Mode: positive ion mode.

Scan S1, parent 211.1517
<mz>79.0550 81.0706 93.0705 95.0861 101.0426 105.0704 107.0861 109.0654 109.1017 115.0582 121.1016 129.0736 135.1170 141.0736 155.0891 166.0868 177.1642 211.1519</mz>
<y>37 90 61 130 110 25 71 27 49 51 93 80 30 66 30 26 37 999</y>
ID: Neutral losses: H2S to 177.1642, C4H8 to 155.0891. Low-mass fragments fit 135.1170 C10H15+, 121.1016 C9H13+, 109.1017 C8H13+, 107.0861 C8H11+, 95.0861 C7H11+, 93.0705 C7H9+, 81.0706 C6H9+, 79.0550 C6H7+. No formula scored well. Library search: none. Eluted at 2.7 min.

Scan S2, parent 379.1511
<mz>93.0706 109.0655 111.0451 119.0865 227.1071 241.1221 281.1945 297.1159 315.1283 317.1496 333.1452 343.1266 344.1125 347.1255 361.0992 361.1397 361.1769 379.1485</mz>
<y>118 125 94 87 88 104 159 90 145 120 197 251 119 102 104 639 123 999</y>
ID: Neutral losses: CH4O to 347.1255. Low-mass fragments fit 119.0865 C9H11+, 111.0451 C6H7O2+, 109.0655 C7H9O+, 93.0706 C7H9+. No formula scored well. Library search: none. Eluted at 2.7 min.

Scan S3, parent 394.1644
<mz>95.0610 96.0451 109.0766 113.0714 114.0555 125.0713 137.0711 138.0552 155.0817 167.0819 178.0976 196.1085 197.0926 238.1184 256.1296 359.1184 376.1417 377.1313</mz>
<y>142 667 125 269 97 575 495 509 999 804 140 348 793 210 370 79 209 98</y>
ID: Low-mass fragments fit 125.0713 C6H9N2O+, 114.0555 C5H8NO2+, 113.0714 C5H9N2O+, 109.0766 C6H9N2+, 96.0451 C5H6NO+, 95.0610 C5H7N2+. Ranked ion formulas (unconfirmed): C15H28N3O7S+ (score 0.42, explains 81%). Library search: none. Eluted at 2.9 min.

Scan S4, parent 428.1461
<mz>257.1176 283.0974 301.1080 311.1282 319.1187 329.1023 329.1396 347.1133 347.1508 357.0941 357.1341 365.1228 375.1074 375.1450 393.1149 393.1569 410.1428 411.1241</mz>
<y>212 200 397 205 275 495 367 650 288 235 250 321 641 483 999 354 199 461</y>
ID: Reads as metal adduct ion. Eluted at 3.0 min.

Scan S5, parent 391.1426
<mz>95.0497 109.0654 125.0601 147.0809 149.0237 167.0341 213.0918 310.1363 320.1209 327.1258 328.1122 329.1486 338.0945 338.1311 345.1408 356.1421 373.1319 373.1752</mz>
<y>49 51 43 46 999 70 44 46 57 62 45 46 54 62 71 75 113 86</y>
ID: Ranked ion formulas (unconfirmed): C19H24N2O5P+ (score 0.54, explains 68%); C20H24ClN2O4+ (score 0.23, explains 68%). Top candidate: [M+H]+ of C19H23N2O5P. If C19H24N2O5P+: fragment formulas: 373.1319 C19H22N2O4P+, 338.0945 C19H17NO3P+, 328.1122 C18H19NO3P+, 213.0918 C14H13O2+, 147.0809 C10H11O+, 125.0601 C7H9O2+, 109.0654 C7H9O+, 95.0497 C6H7O+. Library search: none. Eluted at 3.0 min.

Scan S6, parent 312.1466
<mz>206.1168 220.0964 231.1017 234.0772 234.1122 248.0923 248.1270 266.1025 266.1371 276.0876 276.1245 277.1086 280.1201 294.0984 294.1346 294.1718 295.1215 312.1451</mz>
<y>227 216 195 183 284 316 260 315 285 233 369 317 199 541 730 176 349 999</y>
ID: Neutral losses: NH3 to 295.1215, CH4O to 280.1201. No formula scored well. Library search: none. Eluted at 3.0 min.

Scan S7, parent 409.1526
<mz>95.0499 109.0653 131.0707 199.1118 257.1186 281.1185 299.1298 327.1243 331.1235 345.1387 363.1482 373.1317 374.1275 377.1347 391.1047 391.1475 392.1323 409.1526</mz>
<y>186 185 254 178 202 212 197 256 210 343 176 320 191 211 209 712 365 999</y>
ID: Best ion formula, uncertain: C20H26ClN2O5+. Eluted at 3.0 min.
Annotated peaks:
- 95.0499 C6H7O+
- 109.0653 C7H9O+
- 131.0707 C6H11O3+
- 199.1118 C14H15O+
- 257.1186 C16H17O3+
- 281.1185 C18H17O3+
- 299.1298 C18H19O4+
- 327.1243 C16H22ClNO4+•
- 331.1235 C18H20ClN2O2+
- 345.1387 C19H22ClN2O2+
- 363.1482 C19H24ClN2O3+
- 373.1317 C20H22ClN2O3+
- 409.1526 C20H26ClN2O5+ (precursor)

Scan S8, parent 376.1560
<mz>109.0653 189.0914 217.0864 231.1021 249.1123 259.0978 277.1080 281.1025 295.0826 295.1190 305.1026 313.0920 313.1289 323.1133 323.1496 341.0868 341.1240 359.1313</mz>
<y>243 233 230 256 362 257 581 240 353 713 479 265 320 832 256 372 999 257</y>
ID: Neutral losses: NH3 to 359.1313. Low-mass fragments fit 109.0653 C7H9O+. No formula scored well. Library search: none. Eluted at 3.0 min.

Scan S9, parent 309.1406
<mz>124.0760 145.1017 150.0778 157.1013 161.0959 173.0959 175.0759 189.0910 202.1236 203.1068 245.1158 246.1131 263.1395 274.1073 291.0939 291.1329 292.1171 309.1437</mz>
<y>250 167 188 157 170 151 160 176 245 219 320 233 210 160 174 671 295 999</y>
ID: Reads as calcium adduct ion (CaC10H27N3O3S+). Eluted at 3.0 min.

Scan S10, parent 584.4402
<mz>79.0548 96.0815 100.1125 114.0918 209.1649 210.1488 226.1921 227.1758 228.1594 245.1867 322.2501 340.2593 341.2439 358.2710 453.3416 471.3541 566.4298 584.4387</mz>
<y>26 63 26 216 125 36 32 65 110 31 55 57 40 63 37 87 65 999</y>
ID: Likely NCCCCCC(=O)NCCCCCC(=O)NCCCCCC(=O)NCCCCCC(=O)NCCCCCC(=O)O (C30H57N5O6, [M+H]+). Eluted at 3.0 min.
Annotated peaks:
- 79.0548 C6H7+
- 96.0815 C6H10N+
- 100.1125 C6H14N+
- 114.0918 C6H12NO+ from *C(=O)CCCCCN
- 209.1649 C12H21N2O+
- 210.1488 C12H20NO2+
- 226.1921 C12H24N3O+
- 227.1758 C12H23N2O2+ from *C(=O)CCCCCNC(=O)CCCCCN
- 228.1594 C12H22NO3+ from *CCCCCC(=O)NCCCCCC(=O)O
- 245.1867 C12H25N2O3+ from *NCCCCCC(=O)NCCCCCC(=O)O
- 322.2501 C18H32N3O2+
- 340.2593 C18H34N3O3+ from *C(=O)CCCCCNC(=O)CCCCCNC(=O)CCCCCN
- 341.2439 C18H33N2O4+ from *CCCCCC(=O)NCCCCCC(=O)NCCCCCC(=O)O
- 358.2710 C18H36N3O4+ from *NCCCCCC(=O)NCCCCCC(=O)NCCCCCC(=O)O
- 471.3541 C24H47N4O5+ from *NCCCCCC(=O)NCCCCCC(=O)NCCCCCC(=O)NCCCCCC(=O)O
- 566.4298 C30H56N5O5+
- 584.4387 C30H58N5O6+ (precursor)
Ranked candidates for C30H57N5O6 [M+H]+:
- NCCCCCC(=O)NCCCCCC(=O)NCCCCCC(=O)NCCCCCC(=O)NCCCCCC(=O)O: 0.79
- something else: 0.21

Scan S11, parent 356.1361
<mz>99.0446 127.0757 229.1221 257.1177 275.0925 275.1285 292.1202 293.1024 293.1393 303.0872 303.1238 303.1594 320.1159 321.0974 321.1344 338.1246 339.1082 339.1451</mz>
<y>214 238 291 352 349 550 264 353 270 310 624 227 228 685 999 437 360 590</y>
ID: Composition C16H22NO8+; not identified further. Eluted at 3.1 min.
Annotated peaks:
- 99.0446 C5H7O2+
- 127.0757 C7H11O2+
- 275.0925 C15H15O5+
- 292.1202 C15H18NO5+
- 293.1024 C15H17O6+
- 303.0872 C16H15O6+
- 321.0974 C16H17O7+
- 338.1246 C16H20NO7+
- 339.1082 C16H19O8+

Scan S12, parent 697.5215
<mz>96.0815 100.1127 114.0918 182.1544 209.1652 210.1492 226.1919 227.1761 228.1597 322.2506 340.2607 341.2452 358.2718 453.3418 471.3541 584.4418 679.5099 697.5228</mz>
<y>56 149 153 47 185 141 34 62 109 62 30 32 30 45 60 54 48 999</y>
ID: [M+H]+ of C36H68N6O7; a weak lead is NCCCCCC(=O)NCCCCCC(=O)NCCCCCC(=O)NCCCCCC(=O)NCCCCCC(=O)NCCCCCC(=O)O or something close to it. Eluted at 3.1 min.
Annotated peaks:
- 96.0815 C6H10N+
- 100.1127 C6H14N+
- 114.0918 C6H12NO+
- 182.1544 C11H20NO+
- 209.1652 C12H21N2O+
- 210.1492 C12H20NO2+
- 226.1919 C12H24N3O+
- 227.1761 C12H23N2O2+
- 228.1597 C12H22NO3+
- 322.2506 C18H32N3O2+
- 340.2607 C18H34N3O3+
- 358.2718 C18H36N3O4+
- 453.3418 C19H45N6O6+
- 584.4418 C30H58N5O6+
- 697.5228 C36H69N6O7+ (precursor)
Ranked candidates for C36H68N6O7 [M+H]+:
- NCCCCCC(=O)NCCCCCC(=O)NCCCCCC(=O)NCCCCCC(=O)NCCCCCC(=O)NCCCCCC(=O)O: 0.27
- NCCCCCCNC(=O)CCCCC(=O)NCCCCCCNC(=O)CCCCC(=O)NCCCCCCNC(=O)CCCCC(=O)O: 0.05
- something else: 0.68

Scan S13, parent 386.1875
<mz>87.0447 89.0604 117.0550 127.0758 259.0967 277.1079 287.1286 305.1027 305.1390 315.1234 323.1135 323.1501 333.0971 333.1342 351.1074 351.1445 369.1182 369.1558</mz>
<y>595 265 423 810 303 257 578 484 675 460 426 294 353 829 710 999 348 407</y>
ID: Reads as calcium adduct ion (CaC17H32NO6+). Eluted at 3.2 min.

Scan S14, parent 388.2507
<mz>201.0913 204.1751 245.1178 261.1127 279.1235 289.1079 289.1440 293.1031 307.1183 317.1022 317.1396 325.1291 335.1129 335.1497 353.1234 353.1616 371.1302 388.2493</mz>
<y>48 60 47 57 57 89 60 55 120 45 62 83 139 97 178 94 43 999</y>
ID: No formula scored well. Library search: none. Eluted at 3.3 min.

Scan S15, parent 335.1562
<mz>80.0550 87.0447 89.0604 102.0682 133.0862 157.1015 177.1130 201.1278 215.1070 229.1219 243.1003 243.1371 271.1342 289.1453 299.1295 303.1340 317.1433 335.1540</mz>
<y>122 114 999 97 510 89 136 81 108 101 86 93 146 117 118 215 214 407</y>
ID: Low-mass fragments fit 157.1015 C12H13+, 89.0604 C4H9O2+, 87.0447 C4H7O2+. Often a marker: 89.0604 (polyethylene glycol unit); isomers are possible. Ranked ion formulas (unconfirmed): C12H23N4O7+ (score 0.23, explains 46%). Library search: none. Eluted at 3.3 min.

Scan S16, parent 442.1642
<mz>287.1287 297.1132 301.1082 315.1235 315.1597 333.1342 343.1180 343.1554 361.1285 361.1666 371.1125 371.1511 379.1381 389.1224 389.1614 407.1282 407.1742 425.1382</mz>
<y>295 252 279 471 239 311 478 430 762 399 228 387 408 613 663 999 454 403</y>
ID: Neutral losses: NH3 to 425.1382, H2O + NH3 to 407.1282. No formula scored well. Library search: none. Eluted at 3.3 min.

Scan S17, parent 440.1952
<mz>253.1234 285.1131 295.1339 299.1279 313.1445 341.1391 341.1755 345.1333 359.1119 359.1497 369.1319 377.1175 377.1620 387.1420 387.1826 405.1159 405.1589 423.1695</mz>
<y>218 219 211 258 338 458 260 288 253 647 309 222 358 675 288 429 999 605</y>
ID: Neutral losses: NH3 to 423.1695, H2O + NH3 to 405.1589. No formula scored well. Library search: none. Eluted at 3.4 min.

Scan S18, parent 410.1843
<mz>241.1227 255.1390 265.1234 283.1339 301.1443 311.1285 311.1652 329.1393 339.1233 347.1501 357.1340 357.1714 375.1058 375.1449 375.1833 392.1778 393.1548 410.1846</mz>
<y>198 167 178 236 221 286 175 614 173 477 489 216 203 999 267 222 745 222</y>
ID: No formula scored well. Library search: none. Eluted at 3.5 min.

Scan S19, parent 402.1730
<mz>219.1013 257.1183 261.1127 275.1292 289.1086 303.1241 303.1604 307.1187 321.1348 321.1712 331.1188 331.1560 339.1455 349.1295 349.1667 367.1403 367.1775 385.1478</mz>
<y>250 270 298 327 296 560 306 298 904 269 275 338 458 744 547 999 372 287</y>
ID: Reads as calcium adduct ion (CaC16H32N3O4S+). Eluted at 3.5 min.

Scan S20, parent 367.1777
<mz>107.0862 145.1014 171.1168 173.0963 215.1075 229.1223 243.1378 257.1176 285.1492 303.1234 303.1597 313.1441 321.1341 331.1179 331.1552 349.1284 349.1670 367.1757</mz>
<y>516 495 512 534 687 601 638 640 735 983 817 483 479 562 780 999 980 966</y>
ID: Reads as calcium adduct ion (CaC18H31O5+). Eluted at 3.6 min.

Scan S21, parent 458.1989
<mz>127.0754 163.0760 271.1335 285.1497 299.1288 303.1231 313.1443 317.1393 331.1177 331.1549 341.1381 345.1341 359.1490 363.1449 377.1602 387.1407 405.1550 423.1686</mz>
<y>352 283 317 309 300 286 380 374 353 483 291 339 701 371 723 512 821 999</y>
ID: No formula scored well. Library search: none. Eluted at 3.6 min.

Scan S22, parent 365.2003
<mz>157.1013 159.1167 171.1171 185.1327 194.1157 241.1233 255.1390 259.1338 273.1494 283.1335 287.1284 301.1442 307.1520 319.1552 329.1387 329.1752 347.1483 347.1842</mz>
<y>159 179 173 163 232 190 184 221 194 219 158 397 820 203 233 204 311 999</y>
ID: Low-mass fragments fit 171.1171 C13H15+, 159.1167 C12H15+, 157.1013 C12H13+. No formula scored well. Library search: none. Eluted at 3.8 min.

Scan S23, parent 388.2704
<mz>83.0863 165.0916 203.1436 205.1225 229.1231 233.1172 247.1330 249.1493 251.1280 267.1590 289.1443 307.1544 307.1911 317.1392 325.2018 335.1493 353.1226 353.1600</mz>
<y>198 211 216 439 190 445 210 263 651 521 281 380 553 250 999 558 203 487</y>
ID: Best ion formula, uncertain: C20H38NO6+. Some main peaks are unassigned, so the spectrum may be mixed. Eluted at 3.8 min.

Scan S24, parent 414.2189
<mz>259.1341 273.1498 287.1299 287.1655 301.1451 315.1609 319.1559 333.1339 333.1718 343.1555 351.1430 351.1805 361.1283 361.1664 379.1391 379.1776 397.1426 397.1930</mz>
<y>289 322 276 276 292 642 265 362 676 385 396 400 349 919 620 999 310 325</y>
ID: Neutral losses: NH3 to 397.1930. No formula scored well. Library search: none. Eluted at 3.9 min.

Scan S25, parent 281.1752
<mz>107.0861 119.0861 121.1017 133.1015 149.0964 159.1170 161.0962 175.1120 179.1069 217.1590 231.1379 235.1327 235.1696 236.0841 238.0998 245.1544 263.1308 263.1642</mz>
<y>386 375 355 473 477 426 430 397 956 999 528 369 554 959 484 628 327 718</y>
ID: C16H25O4+; most likely C16H24O4 as [M+H]+. No structure assigned. Eluted at 4.1 min.
Annotated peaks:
- 107.0861 C8H11+
- 119.0861 C9H11+
- 121.1017 C9H13+
- 133.1015 C10H13+
- 149.0964 C10H13O+
- 159.1170 C12H15+
- 161.0962 C11H13O+
- 175.1120 C12H15O+
- 179.1069 C11H15O2+
- 217.1590 C15H21O+
- 231.1379 C15H19O2+
- 235.1696 C15H23O2+
- 245.1544 C16H21O2+
- 263.1642 C16H23O3+

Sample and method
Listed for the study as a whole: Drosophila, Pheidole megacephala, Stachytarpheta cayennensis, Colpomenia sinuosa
Instrument: Q Exactive
This injection: method: C18 reverse phase, positive mode, Q Exactive; extract: methanol (100%); material: seawater dissolved organic matter; latitude and longitude as deposited: 21.64 N, 158.07 W
Dataset: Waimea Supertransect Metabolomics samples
